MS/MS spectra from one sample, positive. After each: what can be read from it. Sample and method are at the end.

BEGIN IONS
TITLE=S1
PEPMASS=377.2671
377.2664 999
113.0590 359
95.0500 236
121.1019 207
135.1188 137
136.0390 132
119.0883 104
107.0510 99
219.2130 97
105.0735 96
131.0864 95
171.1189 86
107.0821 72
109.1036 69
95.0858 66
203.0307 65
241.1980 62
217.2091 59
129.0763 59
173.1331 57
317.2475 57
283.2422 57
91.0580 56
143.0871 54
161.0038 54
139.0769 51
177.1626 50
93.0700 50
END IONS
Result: Small ions: 173.1331 C13H17+, 121.1019 C9H13+, 107.0821 C3H11N2O2+, 95.0858 C7H11+, 93.0700 C7H9+. Formula: undetermined. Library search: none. Observed at 10.5 min.

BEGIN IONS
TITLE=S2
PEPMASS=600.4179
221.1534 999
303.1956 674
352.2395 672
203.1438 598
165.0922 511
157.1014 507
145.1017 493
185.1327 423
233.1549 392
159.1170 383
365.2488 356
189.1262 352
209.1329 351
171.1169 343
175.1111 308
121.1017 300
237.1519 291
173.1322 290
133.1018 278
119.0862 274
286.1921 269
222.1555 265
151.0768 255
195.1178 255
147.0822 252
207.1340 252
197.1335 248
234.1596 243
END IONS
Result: Small ions: 171.1169 C13H15+, 159.1170 C12H15+, 157.1014 C12H13+, 145.1017 C11H13+, 121.1017 C9H13+. Formula: undetermined. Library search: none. Observed at 10.6 min.

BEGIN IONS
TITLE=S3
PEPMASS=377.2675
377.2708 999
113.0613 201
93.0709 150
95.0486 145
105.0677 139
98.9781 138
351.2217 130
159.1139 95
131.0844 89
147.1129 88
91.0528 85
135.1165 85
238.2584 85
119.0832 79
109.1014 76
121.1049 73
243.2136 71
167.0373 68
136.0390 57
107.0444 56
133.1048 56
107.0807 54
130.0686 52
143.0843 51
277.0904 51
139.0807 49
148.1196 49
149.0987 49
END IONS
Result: Small ions: 147.1129 C6H15N2O2+, 135.1165 C10H15+, 109.1014 C8H13+. Formula: undetermined. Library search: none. Observed at 10.7 min.

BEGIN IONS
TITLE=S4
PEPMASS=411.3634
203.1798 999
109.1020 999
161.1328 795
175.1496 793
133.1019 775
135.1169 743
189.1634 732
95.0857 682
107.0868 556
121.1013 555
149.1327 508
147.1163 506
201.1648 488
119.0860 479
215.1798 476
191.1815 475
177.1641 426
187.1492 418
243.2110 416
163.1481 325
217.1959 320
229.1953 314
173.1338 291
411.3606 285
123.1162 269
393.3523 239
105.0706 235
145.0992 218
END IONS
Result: Mass differences fit H2O to 393.3523. Ion C29H47O+, likely [M+H]+ of C29H46O; structure open. Class: Prenol lipids. Observed at 10.9 min.
Candidates for C29H46O [M+H]+, with the chance of each: CC1(C)CCC2CCC3(C)C(=CCC4C5(C)CCC(=O)C(C)(C)C5CCC43C)C2C1: 0.26; CC1CCC2(C)CCC3(C)C(=CCC4C5(C)CCC(=O)C(C)C5CCC43C)C2C1C: 0.03; other: 0.71

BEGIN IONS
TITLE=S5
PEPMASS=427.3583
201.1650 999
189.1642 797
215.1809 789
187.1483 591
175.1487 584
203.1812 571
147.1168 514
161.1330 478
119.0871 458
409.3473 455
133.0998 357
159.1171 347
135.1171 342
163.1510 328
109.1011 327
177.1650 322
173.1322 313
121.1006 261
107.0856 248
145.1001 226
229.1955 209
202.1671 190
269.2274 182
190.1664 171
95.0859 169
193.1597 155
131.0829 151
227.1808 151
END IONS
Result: Mass differences fit H2O to 409.3473. Composition C29H47O2+; not identified further. Observed at 11.2 min.

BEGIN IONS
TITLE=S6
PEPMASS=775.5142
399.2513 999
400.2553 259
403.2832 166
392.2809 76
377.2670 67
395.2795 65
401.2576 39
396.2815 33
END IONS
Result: Fragments: 399.2513 C23H36NaO4+, 395.2795 C23H39O5+, 377.2670 C21H38NaO4+. Best ion formula, uncertain: C46H72NaO8+. Observed at 11.2 min.

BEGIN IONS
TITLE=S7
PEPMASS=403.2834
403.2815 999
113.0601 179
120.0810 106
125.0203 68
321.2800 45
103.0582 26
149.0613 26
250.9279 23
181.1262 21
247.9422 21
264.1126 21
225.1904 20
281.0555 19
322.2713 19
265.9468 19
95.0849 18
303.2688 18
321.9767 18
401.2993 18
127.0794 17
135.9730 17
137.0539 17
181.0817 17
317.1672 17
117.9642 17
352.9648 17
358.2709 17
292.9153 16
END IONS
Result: Small ions: 120.0810 C8H10N+, 113.0601 C6H9O2+. Formula: undetermined. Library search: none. Observed at 11.5 min.

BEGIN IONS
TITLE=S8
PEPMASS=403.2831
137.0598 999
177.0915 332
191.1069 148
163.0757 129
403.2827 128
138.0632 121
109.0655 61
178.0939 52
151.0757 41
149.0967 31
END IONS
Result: Small ions: 109.0655 C7H9O+. Tentative formulas, best first: C23H40NaO4+ (75% of fragment height). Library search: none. Observed at 11.6 min.

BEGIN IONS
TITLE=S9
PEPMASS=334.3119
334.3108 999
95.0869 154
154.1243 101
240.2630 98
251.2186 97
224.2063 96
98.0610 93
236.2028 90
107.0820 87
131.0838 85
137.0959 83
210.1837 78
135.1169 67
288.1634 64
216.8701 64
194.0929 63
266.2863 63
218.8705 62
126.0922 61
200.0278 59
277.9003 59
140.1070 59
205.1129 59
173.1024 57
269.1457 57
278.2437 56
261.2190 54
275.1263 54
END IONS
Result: Composition C22H40NO+; not identified further. This scan alone may not settle the call. Observed at 12.0 min.

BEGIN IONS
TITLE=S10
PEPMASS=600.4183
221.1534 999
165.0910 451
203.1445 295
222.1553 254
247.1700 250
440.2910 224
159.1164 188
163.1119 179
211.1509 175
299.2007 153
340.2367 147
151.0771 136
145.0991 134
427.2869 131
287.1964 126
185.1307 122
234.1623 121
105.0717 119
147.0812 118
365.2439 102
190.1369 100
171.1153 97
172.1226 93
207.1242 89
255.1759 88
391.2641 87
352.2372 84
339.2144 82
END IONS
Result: Small ions: 163.1119 C11H15O+, 159.1164 C12H15+. Formula: undetermined. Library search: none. Observed at 12.2 min.

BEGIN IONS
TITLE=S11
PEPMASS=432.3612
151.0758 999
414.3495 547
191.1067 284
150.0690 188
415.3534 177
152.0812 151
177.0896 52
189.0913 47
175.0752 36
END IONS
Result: Mass differences fit H2O to 414.3495. Small ions: 151.0758 C9H11O2+. Tentative formulas, best first: C24H51NO3P+ (51% of fragment height). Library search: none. Observed at 12.3 min.

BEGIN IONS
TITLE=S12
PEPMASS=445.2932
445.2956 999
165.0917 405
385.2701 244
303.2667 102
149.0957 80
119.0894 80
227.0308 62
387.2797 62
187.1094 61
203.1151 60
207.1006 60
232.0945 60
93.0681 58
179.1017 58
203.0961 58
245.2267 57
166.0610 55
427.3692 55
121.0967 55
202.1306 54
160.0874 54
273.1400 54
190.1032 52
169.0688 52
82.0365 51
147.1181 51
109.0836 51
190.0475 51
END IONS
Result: Small ions: 165.0917 C10H13O2+, 121.0967 C4H13N2O2+. Formula: undetermined. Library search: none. Observed at 12.4 min.

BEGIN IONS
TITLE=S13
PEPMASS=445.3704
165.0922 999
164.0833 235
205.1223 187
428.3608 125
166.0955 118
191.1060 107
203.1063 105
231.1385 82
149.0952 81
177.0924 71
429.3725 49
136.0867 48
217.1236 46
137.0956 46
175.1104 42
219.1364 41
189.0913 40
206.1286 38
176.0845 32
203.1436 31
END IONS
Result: Composition C29H49O3+; not identified further. This scan alone may not settle the call. Observed at 13.1 min.

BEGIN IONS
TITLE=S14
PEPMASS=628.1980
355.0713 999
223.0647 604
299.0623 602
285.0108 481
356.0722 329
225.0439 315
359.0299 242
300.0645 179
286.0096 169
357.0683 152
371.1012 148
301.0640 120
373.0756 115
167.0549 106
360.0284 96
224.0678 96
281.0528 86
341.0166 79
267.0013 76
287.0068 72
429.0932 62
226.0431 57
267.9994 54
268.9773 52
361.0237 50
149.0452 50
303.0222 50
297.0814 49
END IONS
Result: Likely siloxane background ion. Observed at 13.2 min.

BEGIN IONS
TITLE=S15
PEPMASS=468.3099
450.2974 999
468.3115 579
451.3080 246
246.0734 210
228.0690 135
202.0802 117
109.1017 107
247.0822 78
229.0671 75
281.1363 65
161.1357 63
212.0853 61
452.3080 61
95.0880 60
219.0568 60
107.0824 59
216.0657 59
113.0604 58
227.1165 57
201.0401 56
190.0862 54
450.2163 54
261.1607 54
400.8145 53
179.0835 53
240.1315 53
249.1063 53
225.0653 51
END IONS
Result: Best ion formula, uncertain: C29H42NO4+. This scan alone may not settle the call. Observed at 13.6 min.

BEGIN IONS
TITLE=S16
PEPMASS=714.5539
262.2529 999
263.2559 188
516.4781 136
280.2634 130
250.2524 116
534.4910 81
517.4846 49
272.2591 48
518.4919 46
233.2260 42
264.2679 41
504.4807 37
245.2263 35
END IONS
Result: Assigned ions: 517.4846 C31H65O5+, 516.4781 C34H62NO2+, 280.2634 C18H34NO+, 272.2591 C16H34NO2+, 262.2529 C18H32N+, 250.2524 C17H32N+. Ion C40H76NO9+, likely [M+H]+ of C40H75NO9; structure open. Class: Sphingolipids. Observed at 14.1 min.

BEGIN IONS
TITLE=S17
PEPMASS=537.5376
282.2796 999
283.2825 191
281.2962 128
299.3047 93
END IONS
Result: Fragments: 299.3047 C18H39N2O+, 282.2796 C18H36NO+, 281.2962 C18H37N2+. [M+H]+ of C34H68N2O2; a weak lead is N-[2-(hexadecanoylamino)ethyl]hexadecanamide, CCCCCCCCCCCCCCCC(=O)NCCNC(=O)CCCCCCCCCCCCCCC or something close to it. Class: Fatty Acyls. Observed at 15.2 min.
Candidates for C34H68N2O2 [M+H]+, with the chance of each: N-[2-(hexadecanoylamino)ethyl]hexadecanamide, CCCCCCCCCCCCCCCC(=O)NCCNC(=O)CCCCCCCCCCCCCCC: 0.50; other: 0.50

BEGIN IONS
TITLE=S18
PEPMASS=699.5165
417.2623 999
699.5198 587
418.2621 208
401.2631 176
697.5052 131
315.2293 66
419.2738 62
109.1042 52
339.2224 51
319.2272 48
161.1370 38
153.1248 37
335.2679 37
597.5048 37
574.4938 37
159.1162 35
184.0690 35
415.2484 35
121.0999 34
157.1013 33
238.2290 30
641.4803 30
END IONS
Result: Best ion formula, uncertain: C41H72NaO7+. This scan alone may not settle the call. Observed at 15.5 min.

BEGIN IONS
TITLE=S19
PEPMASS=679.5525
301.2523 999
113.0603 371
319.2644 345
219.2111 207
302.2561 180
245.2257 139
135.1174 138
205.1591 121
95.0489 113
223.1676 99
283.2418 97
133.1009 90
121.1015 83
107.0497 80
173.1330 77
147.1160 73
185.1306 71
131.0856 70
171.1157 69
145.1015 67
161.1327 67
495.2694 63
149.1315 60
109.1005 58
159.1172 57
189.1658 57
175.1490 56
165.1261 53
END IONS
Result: Small ions: 135.1174 C10H15+, 133.1009 C10H13+, 121.1015 C9H13+, 113.0603 C6H9O2+, 95.0489 C6H7O+. Tentative formulas, best first: C42H71N4O3+ (90% of fragment height). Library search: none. Observed at 15.7 min.

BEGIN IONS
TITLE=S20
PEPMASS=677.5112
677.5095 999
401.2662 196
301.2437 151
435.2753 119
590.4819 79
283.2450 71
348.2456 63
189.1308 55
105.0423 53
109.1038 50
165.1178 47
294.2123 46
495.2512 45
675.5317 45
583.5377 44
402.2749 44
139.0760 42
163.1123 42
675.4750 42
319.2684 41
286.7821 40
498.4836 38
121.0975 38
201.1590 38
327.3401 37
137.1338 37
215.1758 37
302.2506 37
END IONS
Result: Composition C37H70N2NaO7+; not identified further. This scan alone may not settle the call. Observed at 15.9 min.

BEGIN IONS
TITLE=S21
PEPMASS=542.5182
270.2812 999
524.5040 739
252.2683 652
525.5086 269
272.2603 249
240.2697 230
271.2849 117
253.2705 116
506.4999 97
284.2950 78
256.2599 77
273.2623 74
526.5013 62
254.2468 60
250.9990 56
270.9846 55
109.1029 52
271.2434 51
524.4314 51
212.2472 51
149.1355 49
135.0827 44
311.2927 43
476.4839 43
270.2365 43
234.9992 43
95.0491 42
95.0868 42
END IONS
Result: Composition C33H68NO4+; not identified further. Observed at 16.1 min.

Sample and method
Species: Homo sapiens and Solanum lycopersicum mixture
Mass spectrometer: maXis
Extract: 70/30 methanol/water, SPE Oasis HLB
Material: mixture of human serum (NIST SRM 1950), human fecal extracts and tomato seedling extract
Serum percent: 0
Study: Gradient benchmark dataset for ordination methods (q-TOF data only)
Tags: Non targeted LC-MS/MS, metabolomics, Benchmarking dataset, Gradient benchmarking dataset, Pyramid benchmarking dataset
